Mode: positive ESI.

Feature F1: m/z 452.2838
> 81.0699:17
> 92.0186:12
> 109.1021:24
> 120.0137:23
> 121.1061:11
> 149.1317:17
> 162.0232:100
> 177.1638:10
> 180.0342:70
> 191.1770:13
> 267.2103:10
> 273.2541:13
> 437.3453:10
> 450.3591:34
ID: Best ion formula, uncertain: C25H42NO4S+. Retention time: 8.2 min.
Possible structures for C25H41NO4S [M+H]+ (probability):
CC(=O)NC(CS(=O)CC=C(C)CCC=C(C)CCC=C(C)CCC=C(C)C)C(=O)O (32%)
CC(=O)CCC(=O)NC(C(=O)O)C(C)(C)SCC=C(C)CCC=C(C)CCC=C(C)C (3%)
CCC(CC(C)=O)C(=O)NC(CSCC=C(C)CCC=C(C)CCC=C(C)C)C(=O)O (3%)
something else (62%)
Annotated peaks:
180.0342 = C5H10NO4S+
177.1638 = C13H21+
162.0232 = C5H8NO3S+
109.1021 = C8H13+
81.0699 = C6H9+

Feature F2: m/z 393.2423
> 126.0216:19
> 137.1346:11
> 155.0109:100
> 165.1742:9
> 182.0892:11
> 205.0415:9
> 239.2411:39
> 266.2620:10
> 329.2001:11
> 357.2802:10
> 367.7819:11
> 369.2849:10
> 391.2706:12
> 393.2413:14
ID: Best ion formula, uncertain: C19H38O6P+. This scan alone may not settle the call. Retention time: 8.2 min.

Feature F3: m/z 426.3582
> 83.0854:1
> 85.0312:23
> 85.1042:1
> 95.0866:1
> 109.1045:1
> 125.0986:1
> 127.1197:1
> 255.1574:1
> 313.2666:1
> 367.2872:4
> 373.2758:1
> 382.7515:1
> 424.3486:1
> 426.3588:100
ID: Ion formula C25H48NO4+; adduct and structure open. This scan alone may not settle the call. Retention time: 8.3 min.

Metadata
Organism: Mus musculus
Acquired on: maXis
Study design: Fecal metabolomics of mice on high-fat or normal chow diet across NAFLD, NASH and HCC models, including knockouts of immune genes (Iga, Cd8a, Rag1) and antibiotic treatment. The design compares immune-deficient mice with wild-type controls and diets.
Material: feces
Genotype: Cd8a knockout
Method: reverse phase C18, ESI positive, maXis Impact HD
Extract: ethanol-water (9:1)
Time: 11 months
Antibiotics: none
Health: SI, NASH, obese, CD8KO
Strain: C57Bl/6
Treatment: high-fat diet
Dataset: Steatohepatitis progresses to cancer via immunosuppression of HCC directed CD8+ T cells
